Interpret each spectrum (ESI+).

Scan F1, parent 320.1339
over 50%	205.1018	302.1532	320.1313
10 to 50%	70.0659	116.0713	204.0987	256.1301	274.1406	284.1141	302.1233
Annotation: Ion formula probably C13H22NO8+. Another ion of the same compound would help confirm this. It comes off at 89 s.

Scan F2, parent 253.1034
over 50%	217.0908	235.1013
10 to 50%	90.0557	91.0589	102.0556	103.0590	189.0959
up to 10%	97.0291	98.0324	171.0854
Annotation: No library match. Formula: undetermined. By mass alone: 102.0556 C4H8NO2+, 97.0291 C5H5O2+, 90.0557 C3H8NO2+. It comes off at 89 s.

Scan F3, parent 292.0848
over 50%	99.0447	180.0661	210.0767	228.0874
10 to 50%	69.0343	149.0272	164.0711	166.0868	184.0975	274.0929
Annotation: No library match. Ranked ion formulas (unconfirmed): C11H18NO6S+ (95% of fragment height). The first would be C11H17NO6S as [M+H]+. Under C11H18NO6S+: peaks explained: 228.0874 C10H14NO5+, 210.0767 C10H12NO4+, 184.0975 C9H14NO3+, 180.0661 C9H10NO3+, 166.0868 C9H12NO2+, 164.0711 C9H10NO2+, 149.0272 C5H9O3S+, 99.0447 C5H7O2+, 69.0343 C4H5O+. It comes off at 90 s.

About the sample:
Source given for the study: cereal vinegar sediment (food)
MS platform: Q Exactive HF-X
Sample: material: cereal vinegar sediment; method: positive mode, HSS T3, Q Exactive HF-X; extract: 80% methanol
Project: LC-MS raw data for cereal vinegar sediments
Tags: cereal vinegar sediment, LC-MS
